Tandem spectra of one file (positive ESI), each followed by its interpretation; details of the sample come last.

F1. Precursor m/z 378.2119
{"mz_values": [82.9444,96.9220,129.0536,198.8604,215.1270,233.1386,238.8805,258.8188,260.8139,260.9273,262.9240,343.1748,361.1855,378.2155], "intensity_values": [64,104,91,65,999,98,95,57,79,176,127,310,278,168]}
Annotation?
Ion formula probably C17H32NO8+. This ion alone may not settle the call. Confidence 0.68. Elutes at 0.4 min.

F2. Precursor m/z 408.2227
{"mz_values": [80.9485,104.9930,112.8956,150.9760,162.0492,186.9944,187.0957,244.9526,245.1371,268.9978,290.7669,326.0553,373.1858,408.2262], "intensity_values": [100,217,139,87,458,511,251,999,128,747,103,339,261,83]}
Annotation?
The ion is C18H34NO9+. This scan alone may not settle the call. Much of the strong signal is not assigned to this ion. Elutes at 0.4 min.

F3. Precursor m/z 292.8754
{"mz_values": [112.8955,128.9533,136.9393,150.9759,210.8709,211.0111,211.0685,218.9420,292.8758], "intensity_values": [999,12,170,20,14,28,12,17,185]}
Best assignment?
Likely salt cluster ion: C2H6O6ClPNaK2+. Confidence 0.97. Elutes at 0.4 min.

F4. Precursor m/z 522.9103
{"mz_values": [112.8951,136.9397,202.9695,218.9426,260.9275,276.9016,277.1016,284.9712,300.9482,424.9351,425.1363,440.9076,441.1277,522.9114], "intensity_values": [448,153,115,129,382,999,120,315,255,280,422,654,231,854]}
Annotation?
Reads as inorganic or metal-containing ion. Confidence 0.80. Elutes at 0.5 min.

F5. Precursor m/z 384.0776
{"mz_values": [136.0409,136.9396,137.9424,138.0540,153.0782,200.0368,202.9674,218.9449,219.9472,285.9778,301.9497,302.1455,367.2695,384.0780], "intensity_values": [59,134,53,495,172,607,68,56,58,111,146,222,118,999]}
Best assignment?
Assigned ions: 202.9674 C6H4ClN2O2S+, 200.0368 C8H10NO3S+, 138.0540 C7H8NO2+. Ion formula probably C16H19ClN3O4S+. Confidence 0.52. Elutes at 0.5 min.

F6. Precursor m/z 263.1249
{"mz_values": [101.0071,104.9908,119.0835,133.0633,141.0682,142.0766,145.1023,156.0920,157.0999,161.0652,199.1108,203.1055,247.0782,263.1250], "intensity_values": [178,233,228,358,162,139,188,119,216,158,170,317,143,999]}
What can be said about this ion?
Unassigned. Elutes at 0.7 min.

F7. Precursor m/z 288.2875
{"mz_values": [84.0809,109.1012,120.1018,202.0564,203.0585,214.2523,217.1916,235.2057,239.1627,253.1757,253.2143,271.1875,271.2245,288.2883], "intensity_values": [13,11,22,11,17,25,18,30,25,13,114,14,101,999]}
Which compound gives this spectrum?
Ion formula probably C17H38NO2+. Elutes at 0.7 min.

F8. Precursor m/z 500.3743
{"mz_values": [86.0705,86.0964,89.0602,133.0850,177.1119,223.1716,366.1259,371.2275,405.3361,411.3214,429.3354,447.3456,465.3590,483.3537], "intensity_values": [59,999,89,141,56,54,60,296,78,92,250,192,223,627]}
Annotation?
Small ions: 89.0602 C4H9O2+, 86.0964 C5H12N+, 86.0705 C3H8N3+. Elutes at 0.7 min.

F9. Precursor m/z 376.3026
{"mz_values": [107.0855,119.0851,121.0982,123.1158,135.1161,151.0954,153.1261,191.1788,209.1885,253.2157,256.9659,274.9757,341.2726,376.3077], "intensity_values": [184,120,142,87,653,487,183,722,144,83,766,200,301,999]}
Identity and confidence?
Ion formula probably C20H42NO5+. Confidence 0.75. Elutes at 0.9 min.

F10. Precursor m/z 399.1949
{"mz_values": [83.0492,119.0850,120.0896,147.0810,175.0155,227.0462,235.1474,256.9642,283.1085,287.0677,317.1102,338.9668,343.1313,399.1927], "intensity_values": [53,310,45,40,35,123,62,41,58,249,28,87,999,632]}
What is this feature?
Neutral losses: C4H8 to 343.1313. Small ions: 119.0850 C9H11+. Elutes at 0.9 min.

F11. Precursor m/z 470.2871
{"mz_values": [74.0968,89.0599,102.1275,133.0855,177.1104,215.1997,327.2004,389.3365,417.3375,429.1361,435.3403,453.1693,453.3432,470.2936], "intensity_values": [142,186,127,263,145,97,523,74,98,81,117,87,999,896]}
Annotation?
Small ions: 102.1275 C6H16N+, 89.0599 C4H9O2+, 74.0968 C4H12N+. Elutes at 0.9 min.

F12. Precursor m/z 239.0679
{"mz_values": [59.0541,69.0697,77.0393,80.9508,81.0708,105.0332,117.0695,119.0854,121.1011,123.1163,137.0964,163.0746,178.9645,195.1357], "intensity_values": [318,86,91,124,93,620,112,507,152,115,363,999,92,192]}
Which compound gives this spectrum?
Ion formula probably C15H11O3+. This scan alone may not settle the call. Elutes at 1.1 min.

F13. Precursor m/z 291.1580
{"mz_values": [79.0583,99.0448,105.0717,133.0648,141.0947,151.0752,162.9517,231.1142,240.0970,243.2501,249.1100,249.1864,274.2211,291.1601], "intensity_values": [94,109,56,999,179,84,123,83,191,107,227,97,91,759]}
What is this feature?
Ion formula probably C17H23O4+. Confidence 0.55. Elutes at 1.2 min.

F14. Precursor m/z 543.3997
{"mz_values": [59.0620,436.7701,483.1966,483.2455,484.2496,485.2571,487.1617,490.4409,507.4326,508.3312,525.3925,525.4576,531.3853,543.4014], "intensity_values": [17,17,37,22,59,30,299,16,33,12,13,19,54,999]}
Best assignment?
Ion formula probably C32H56NaO5+. This ion alone may not settle the call. Elutes at 2.0 min.

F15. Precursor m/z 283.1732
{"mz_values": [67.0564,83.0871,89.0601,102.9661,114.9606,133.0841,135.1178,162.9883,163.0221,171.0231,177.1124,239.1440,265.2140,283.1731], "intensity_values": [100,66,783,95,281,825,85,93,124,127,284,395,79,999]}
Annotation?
Small ions: 135.1178 C10H15+, 89.0601 C4H9O2+. Elutes at 2.1 min.

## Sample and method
Preparation in this study: Serum lipid extraction.
Run type: pooled QC
Method: LC-QTOF positive mode
Title: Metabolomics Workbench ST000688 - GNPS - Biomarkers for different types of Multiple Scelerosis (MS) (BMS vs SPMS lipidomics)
